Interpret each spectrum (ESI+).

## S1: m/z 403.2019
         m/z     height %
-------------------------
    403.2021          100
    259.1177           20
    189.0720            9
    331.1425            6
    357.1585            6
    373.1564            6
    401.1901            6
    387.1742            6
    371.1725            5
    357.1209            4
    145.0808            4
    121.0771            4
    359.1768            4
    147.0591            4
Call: Neutral losses: C2H6O to 357.1585. tR 1.0 min.

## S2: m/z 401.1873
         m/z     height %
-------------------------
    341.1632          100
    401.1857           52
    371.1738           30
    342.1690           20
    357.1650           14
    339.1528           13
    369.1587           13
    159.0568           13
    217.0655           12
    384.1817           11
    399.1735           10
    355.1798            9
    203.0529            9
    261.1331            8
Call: Tentative composition C25H25N2O3+. This scan alone may not settle the call. tR 3.0 min.

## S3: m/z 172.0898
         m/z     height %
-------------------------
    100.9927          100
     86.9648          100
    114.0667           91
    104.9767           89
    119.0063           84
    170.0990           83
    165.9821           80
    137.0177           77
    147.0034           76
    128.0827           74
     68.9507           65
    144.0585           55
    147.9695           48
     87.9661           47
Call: Neutral losses: C2H4 to 144.0585. tR 0.2 min.

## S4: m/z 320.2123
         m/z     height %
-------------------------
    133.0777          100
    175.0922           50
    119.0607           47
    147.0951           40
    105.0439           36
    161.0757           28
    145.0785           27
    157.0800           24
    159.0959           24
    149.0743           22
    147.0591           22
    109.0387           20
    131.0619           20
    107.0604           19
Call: Low-mass fragments fit 119.0607 C7H7N2+, 107.0604 C6H7N2+. tR 2.6 min.

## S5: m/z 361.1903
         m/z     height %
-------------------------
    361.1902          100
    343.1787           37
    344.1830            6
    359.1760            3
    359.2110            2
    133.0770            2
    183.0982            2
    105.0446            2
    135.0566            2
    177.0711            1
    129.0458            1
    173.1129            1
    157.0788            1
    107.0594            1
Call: Tentative composition C21H26N2NaO2+. tR 1.6 min.
Peak assignments: 105.0446 C6H5N2+ | 343.1787 C21H24N2NaO+ loss of H2O | 361.1902 C21H26N2NaO2+ precursor

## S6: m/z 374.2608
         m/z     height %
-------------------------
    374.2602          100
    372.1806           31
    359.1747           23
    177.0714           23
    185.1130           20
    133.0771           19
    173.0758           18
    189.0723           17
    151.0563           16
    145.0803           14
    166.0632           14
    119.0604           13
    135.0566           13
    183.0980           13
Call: Low-mass fragments fit 119.0604 C7H7N2+. tR 1.0 min.

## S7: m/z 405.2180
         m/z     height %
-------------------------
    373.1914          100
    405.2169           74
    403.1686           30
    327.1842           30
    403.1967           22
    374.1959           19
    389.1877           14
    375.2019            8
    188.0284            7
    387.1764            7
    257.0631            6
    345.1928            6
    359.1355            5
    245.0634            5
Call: Tentative composition C25H29N2O3+. tR 2.2 min.
Peak assignments: 327.1842 C20H25NO3+• | 373.1914 C24H25N2O2+ loss of CH4O | 405.2169 C25H29N2O3+ precursor

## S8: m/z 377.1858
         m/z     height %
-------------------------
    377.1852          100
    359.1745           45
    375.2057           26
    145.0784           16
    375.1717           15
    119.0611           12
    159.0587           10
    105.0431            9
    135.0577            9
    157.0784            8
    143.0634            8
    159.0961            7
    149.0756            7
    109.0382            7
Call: Neutral losses: H2O to 359.1745. tR 1.1 min.

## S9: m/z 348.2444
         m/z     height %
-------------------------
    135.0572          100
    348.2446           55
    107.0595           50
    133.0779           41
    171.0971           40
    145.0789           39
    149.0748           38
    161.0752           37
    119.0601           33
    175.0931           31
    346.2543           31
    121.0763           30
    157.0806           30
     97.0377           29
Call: Low-mass fragments fit 119.0601 C7H7N2+. tR 0.8 min.

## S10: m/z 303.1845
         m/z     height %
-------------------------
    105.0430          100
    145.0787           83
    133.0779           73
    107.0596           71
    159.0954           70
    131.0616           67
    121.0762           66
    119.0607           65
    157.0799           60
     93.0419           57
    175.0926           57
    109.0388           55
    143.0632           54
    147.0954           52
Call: Low-mass fragments fit 119.0607 C7H7N2+. tR 3.5 min.

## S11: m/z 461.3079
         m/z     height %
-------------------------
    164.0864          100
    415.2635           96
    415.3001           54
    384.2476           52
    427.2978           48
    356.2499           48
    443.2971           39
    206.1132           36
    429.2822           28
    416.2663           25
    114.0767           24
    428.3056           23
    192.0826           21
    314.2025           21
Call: Neutral losses: H2O to 443.2971. tR 2.1 min.

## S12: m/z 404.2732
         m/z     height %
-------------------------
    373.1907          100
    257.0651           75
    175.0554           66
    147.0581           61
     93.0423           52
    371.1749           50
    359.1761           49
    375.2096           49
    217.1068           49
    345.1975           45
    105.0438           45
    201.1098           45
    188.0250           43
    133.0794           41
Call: Unassigned. tR 2.4 min.

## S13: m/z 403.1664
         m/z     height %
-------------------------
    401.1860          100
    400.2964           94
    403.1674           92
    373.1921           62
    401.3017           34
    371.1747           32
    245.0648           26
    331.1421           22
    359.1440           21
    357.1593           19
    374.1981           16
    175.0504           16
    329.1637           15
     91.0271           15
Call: Neutral losses: CH2O2 to 357.1593. tR 2.3 min.

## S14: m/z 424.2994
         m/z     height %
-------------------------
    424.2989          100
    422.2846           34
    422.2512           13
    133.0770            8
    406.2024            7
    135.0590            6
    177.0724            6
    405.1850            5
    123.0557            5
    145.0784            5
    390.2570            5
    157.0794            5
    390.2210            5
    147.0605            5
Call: Low-mass fragments fit 123.0557 C6H7N2O+. tR 0.5 min.

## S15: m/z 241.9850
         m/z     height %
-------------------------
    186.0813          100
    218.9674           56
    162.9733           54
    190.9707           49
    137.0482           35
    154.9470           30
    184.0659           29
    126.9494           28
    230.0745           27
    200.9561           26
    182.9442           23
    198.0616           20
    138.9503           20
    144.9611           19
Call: Reads as inorganic or metal-containing ion. tR 0.2 min.

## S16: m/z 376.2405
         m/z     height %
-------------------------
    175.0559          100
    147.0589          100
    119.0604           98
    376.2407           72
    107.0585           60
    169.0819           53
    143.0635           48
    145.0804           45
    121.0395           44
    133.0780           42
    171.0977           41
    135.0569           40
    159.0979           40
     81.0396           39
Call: Low-mass fragments fit 119.0604 C7H7N2+. tR 0.5 min.

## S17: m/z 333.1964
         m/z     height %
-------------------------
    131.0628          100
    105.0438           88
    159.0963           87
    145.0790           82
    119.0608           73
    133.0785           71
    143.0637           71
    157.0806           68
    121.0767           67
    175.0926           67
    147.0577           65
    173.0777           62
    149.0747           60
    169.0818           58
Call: Low-mass fragments fit 119.0608 C7H7N2+. tR 2.2 min.

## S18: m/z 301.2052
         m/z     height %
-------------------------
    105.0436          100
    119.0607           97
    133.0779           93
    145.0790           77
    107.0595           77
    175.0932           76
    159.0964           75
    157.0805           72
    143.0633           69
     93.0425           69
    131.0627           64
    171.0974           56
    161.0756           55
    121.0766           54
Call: No confident match or formula. tR 3.1 min.

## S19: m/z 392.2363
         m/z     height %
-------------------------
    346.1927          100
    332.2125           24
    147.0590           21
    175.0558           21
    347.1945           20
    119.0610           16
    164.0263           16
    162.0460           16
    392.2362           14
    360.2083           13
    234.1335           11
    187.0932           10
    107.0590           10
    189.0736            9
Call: Neutral losses: CH4O to 360.2083, C2H6O to 346.1927. tR 0.6 min.

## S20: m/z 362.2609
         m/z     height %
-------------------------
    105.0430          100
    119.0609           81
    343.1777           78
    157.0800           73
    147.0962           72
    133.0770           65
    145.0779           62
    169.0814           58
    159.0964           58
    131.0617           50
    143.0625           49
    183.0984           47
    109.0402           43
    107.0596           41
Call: Low-mass fragments fit 119.0609 C7H7N2+, 109.0402 C5H5N2O+. tR 1.9 min.

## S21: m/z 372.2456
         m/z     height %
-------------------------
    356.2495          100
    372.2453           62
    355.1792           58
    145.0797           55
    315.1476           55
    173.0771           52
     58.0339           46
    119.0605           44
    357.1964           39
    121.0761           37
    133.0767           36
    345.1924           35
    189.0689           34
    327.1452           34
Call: Low-mass fragments fit 119.0605 C7H7N2+. tR 2.7 min.

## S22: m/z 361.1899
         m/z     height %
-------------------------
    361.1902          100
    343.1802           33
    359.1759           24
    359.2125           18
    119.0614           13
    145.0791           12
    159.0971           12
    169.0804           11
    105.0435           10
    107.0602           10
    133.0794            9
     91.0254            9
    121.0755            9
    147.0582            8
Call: Low-mass fragments fit 107.0602 C6H7N2+. tR 2.5 min.

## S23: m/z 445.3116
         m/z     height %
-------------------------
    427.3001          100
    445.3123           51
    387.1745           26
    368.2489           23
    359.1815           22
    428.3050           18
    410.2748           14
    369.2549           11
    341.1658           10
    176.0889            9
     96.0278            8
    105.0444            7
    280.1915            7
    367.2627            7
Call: Neutral losses: H2O to 427.3001, H2O + NH3 to 410.2748. Low-mass fragments fit 105.0444 C6H5N2+. tR 2.3 min.

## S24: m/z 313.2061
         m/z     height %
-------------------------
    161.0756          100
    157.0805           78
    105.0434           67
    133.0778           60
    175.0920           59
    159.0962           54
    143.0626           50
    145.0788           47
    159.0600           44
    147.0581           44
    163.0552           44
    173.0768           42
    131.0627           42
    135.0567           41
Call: Not annotated. tR 3.4 min.

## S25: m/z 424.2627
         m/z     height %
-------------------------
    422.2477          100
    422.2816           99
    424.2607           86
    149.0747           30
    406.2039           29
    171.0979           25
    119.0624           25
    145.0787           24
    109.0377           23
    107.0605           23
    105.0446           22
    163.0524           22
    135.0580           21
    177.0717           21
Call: Low-mass fragments fit 107.0605 C6H7N2+, 105.0446 C6H5N2+. tR 0.4 min.

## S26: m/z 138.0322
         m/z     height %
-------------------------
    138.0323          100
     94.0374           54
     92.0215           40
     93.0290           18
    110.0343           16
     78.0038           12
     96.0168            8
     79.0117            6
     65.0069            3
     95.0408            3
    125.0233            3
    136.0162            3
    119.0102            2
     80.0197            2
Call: Low-mass fragments fit 125.0233 C6H5O3+. tR 0.3 min.

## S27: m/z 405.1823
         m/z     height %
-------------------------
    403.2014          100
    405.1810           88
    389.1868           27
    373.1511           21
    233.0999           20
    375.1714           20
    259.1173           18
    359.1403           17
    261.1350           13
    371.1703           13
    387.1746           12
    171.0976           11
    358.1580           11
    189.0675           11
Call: Tentative composition C24H25N2O4+. This ion alone may not settle the call. tR 1.7 min.

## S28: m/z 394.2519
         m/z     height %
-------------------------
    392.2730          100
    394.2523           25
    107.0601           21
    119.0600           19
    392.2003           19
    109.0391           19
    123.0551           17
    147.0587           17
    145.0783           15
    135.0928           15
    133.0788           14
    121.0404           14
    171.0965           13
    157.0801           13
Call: Low-mass fragments fit 123.0551 C6H7N2O+, 119.0600 C7H7N2+, 109.0391 C5H5N2O+, 107.0601 C6H7N2+. tR 0.5 min.

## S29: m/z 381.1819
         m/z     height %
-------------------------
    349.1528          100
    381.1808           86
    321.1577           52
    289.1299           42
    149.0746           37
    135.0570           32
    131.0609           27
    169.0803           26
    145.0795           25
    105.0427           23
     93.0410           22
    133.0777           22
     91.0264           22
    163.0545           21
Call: Ion C22H25N2O4+, likely [M+H]+ of C22H24N2O4; structure open. tR 0.6 min.

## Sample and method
Sample origin: Sarcophyton glaucum
Mass spectrometer: maXis
Latitude and longitude as deposited: 7.83 N, 134.52 E
Extract: dichloromethane-methanol (1:1)
Material: soft coral tissue, dried
Method: C18 reverse phase, ESI positive, maXis
Genotype: clade D
Study: Sarcophyton coral samples from Palau
Tags: coral
